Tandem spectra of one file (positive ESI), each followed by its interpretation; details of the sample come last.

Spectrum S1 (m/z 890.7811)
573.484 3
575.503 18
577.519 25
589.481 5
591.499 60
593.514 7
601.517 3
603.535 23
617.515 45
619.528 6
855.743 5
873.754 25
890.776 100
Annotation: Best ion formula, uncertain: C55H104NO7+. Retention time: 580 s.
Peak formulas, by exact mass: 890.776: C55H104NO7+ precursor; 873.754: C55H101O7+ loss of NH3; 855.743: C55H99O6+ loss of H2O + NH3; 619.528: C39H71O5+; 617.515: C39H69O5+; 603.535: C39H71O4+; 601.517: C39H69O4+; 593.514: C37H69O5+; 591.499: C37H67O5+; 589.481: C37H65O5+; 577.519: C37H69O4+; 575.503: C37H67O4+

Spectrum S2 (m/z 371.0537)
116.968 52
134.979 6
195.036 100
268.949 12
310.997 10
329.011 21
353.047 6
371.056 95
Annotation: Likely metal adduct ion. Confidence 0.78. Retention time: 660 s.

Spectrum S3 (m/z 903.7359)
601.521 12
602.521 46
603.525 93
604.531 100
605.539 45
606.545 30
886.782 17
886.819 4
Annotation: Best ion formula, uncertain: C57H100NaO6+. Another ion of the same compound would help confirm this. Retention time: 623 s.

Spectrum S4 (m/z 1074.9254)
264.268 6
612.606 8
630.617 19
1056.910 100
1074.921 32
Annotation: Ion C66H124NO9+, likely [M+H]+ of C66H123NO9; structure open. Retention time: 595 s.

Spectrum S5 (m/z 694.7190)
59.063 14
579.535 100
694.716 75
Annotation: Likely inorganic or metal-containing ion. Confidence 0.80. Retention time: 563 s.

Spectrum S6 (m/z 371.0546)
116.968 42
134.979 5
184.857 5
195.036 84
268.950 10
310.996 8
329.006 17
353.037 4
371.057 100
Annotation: Likely metal adduct ion. Confidence 0.78. Retention time: 581 s.

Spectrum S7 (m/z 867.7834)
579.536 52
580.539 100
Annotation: Best ion formula, uncertain: C55H104NaO5+. Another ion of the same compound would help confirm this. Retention time: 660 s.

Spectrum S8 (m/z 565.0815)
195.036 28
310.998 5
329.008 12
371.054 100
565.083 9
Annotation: Ranked ion formulas (unconfirmed): C27H22N2O8PS+ (100% of fragment height). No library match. Retention time: 581 s.

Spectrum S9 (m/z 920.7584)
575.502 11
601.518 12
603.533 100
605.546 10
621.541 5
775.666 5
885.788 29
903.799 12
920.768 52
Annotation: Best ion formula, uncertain: C59H100NO6+. Retention time: 583 s.

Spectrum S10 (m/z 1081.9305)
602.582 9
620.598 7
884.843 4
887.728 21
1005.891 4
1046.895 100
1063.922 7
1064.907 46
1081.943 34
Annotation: Ion C64H125N2O10+, likely [M+NH4]+ of C64H121NO10; structure open. Confidence 0.97. Retention time: 593 s.
Peak formulas, by exact mass: 1081.943: C64H125N2O10+ precursor; 1064.907: C64H122NO10+ loss of NH3; 1063.922: C64H123N2O9+ loss of H2O; 1046.895: C64H120NO9+ loss of H2O + NH3; 887.728: C50H99N2O10+; 884.843: C58H110NO4+; 620.598: C40H78NO3+
Chance of each structure for C64H121NO10 [M+NH4]+: CCCCCCCCCCCCCC=CC(O)C(COC1OC(CO)C(O)C(O)C1O)NC(=O)CCCCCCCCCC=CCCCCCCCCCCCCCCOC(=O)CCCCCCCCCCCCC, p=9%; CCCCCCC=CCCCCCCCCCC(=O)OC1C(OCC(NC(=O)C(O)CCCCCCCCCCCCCCCCCCCC)C(O)C=CCCCCCCCCCCCCC)OC(CO)C(O)C1O, p=5%; CCCCCCCCC=CCCCCCCCC(=O)OCCCCCCCCCCCCCCCCCCCCCCCCCC(=O)NC(COC1OC(CO)C(O)C(O)C1O)C(O)C=CCCCCCCCCC, p=4%; CCCCCCCCC=CCCCCCCCC(=O)OCCCCCCCCCCCCCCCCCCCCCC(=O)NC(COC1OC(CO)C(O)C(O)C1O)C(O)C=CCCCCCCCCCCCCC (in silico), p=4%; CCCCCCCCC=CCCCCCCCC(=O)OCCCCCCCCCCCCCCCCCCCCCCCC(=O)NC(COC1OC(CO)C(O)C(O)C1O)C(O)C=CCCCCCCCCCCC (in silico), p=3%; other, p=75%

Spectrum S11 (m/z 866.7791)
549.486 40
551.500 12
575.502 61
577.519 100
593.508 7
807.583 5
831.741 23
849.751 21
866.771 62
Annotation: Losses from the precursor: NH3 to 849.751, H2O + NH3 to 831.741. No confident formula. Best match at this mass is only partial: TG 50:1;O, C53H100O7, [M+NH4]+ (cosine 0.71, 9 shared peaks). Retention time: 569 s.

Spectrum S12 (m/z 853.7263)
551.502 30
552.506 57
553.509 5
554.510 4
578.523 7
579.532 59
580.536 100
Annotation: Best ion formula, uncertain: C53H98NaO6+. The call may need more than this one scan. Retention time: 648 s.

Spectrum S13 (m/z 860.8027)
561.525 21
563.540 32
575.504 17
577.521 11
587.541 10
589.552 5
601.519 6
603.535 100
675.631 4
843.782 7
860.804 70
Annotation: Ion C55H106NO5+, likely [M+NH4]+ of C55H102O5; structure open. Likely class: Glycerolipids. A better scan would help confirm this. Confidence 0.90. Retention time: 660 s.
Peak formulas, by exact mass: 860.804: C55H106NO5+ precursor; 843.782: C55H103O5+ loss of NH3; 675.631: C44H83O4+; 603.535: C39H71O4+; 587.541: C39H71O3+; 577.521: C37H69O4+; 575.504: C37H67O4+; 563.540: C37H71O3+; 561.525: C37H69O3+

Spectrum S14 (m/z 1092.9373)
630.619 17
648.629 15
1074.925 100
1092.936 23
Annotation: Ion C66H126NO10+, likely [M+H]+ of C66H125NO10; structure open. Confidence 0.99. Retention time: 603 s.
Peak formulas, by exact mass: 1092.936: C66H126NO10+ precursor; 1074.925: C66H124NO9+ loss of H2O; 648.629: C42H82NO3+; 630.619: C42H80NO2+
Chance of each structure for C66H125NO10 [M+H]+: CCCCCCC=CCCCCCCCCCC(=O)OC1C(OCC(NC(=O)C(O)CCCCCCCCCCCCCCCCCCCCCC)C(O)C=CCCCCCCCCCCCCC)OC(CO)C(O)C1O, p=15%; other, p=85%

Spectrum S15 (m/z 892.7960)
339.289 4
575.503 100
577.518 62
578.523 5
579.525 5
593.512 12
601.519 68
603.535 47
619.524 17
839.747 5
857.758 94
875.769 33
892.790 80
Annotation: Losses from the precursor: NH3 to 875.769, H2O + NH3 to 857.758. No confident formula. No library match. Retention time: 564 s.

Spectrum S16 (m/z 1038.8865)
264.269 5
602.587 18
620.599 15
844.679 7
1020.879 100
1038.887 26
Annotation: Ion C62H120NO10+, likely [M+H]+ of C62H119NO10; structure open. Likely class: Sphingolipids. Confidence 0.98. Retention time: 585 s.
Peak formulas, by exact mass: 1038.887: C62H120NO10+ precursor; 1020.879: C62H118NO9+ loss of H2O; 620.599: C40H78NO3+; 602.587: C40H76NO2+; 264.269: C18H34N+
Chance of each structure for C62H119NO10 [M+H]+: CCCCCCCCCCCCCC=CC(O)C(COC1OC(CO)C(O)C(O)C1OC(=O)CCCCCCCCCCCCCCC)NC(=O)C(O)CCCCCCCCCCCCCCCCCCCC, p=30%; CCCCCCCCCCCC=CC(O)C(COC1OC(CO)C(O)C(O)C1OC(=O)CCCCCCCCCCCCCCC)NC(=O)C(O)CCCCCCCCCCCCCCCCCCCCCC, p=6%; other, p=64%

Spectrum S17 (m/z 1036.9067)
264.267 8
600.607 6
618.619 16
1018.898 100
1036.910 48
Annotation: Probably HexCer 57:2;O3, C63H121NO9, as [M+H]+. Confidence 0.79. Retention time: 601 s.
Peak formulas, by exact mass: 1036.910: C63H122NO9+ precursor; 1018.898: C63H120NO8+ loss of H2O; 618.619: C41H80NO2+; 600.607: C41H78NO+; 264.267: C18H34N+

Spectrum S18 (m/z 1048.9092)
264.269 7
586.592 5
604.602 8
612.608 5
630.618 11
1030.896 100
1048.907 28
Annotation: Best ion formula, uncertain: C64H122NO9+. Likely class: Sphingolipids. Confidence 0.89. Retention time: 593 s.
Peak formulas, by exact mass: 1048.907: C64H122NO9+ precursor; 1030.896: C64H120NO8+ loss of H2O; 630.618: C42H80NO2+; 612.608: C42H78NO+; 604.602: C40H78NO2+; 586.592: C40H76NO+; 264.269: C18H34N+

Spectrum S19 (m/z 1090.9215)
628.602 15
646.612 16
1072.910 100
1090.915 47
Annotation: [M+H]+ of C66H123NO10; a weak lead is CCCCCCC=CCCCCCCCCCC(=O)OC1C(OCC(NC(=O)C(O)CCCCCCCCCCCCCCC=CCCCCCCCC)C(O)C=CCCCCCCCCCCC)OC(CO)C(O)C1O or something close to it. Confidence 0.53. Retention time: 588 s.
Peak formulas, by exact mass: 1090.915: C66H124NO10+ precursor; 1072.910: C66H122NO9+ loss of H2O; 646.612: C42H80NO3+; 628.602: C42H78NO2+
Chance of each structure for C66H123NO10 [M+H]+: CCCCCCC=CCCCCCCCCCC(=O)OC1C(OCC(NC(=O)C(O)CCCCCCCCCCCCC=CCCCCCCCC)C(O)C=CCCCCCCCCCCCCC)OC(CO)C(O)C1O, p=30%; CCCCCCC=CCCCCCCCCCC(=O)OC1C(OCC(NC(=O)C(O)CCCCCCCCCCCCCCC=CCCCCCCCC)C(O)C=CCCCCCCCCCCC)OC(CO)C(O)C1O, p=5%; other, p=65%

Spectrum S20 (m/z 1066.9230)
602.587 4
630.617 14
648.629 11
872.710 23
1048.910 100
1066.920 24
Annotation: [M+H]+ of C64H123NO10; a weak lead is CCCCCCCCCCCC=CC(O)C(COC1OC(CO)C(O)C(O)C1OC(=O)CCCCCCCCCCCCCCC)NC(=O)C(O)CCCCCCCCCCCCCCCCCCCCCCCC or something close to it. Confidence 0.53. Retention time: 601 s.
Peak formulas, by exact mass: 1066.920: C64H124NO10+ precursor; 1048.910: C64H122NO9+ loss of H2O; 648.629: C42H82NO3+; 630.617: C42H80NO2+; 602.587: C40H76NO2+

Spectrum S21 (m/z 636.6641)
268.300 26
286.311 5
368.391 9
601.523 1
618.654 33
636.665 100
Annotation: [M+H]+ of C42H85NO2; a weak lead is N-[(2S,3R)-3-hydroxyoctadecan-2-yl]tetracosanamide, CCCCCCCCCCCCCCCCCCCCCCCC(=O)NC(C)C(O)CCCCCCCCCCCCCCC or something close to it. Confidence 0.53. Retention time: 563 s.
Peak formulas, by exact mass: 636.665: C42H86NO2+ precursor; 618.654: C42H84NO+ loss of H2O; 368.391: C24H50NO+; 286.311: C18H40NO+; 268.300: C18H38N+
Chance of each structure for C42H85NO2 [M+H]+: N-[(2S,3R)-3-hydroxyoctadecan-2-yl]tetracosanamide, CCCCCCCCCCCCCCCCCCCCCCCC(=O)NC(C)C(O)CCCCCCCCCCCCCCC, p=53%; N-(1-hydroxyoctadecan-2-yl)tetracosanamide, CCCCCCCCCCCCCCCCCCCCCCCC(=O)NC(CO)CCCCCCCCCCCCCCCC, p=5%; other, p=42%

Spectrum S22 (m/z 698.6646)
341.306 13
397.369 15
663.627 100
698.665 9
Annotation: Best ion formula, uncertain: C43H88NO5+. Retention time: 578 s.
Peak formulas, by exact mass: 698.665: C43H88NO5+ precursor; 663.627: C43H83O4+ loss of H2O + NH3; 397.369: C25H49O3+; 341.306: C21H41O3+

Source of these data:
Sample origin: Mus musculus
Sample: method: QTOF positive mode; treatment: high-fat diet (54% kcal lard); time: 36 weeks of age; genotype: wild type; strain: BTBR; material: sciatic nerve
Dataset: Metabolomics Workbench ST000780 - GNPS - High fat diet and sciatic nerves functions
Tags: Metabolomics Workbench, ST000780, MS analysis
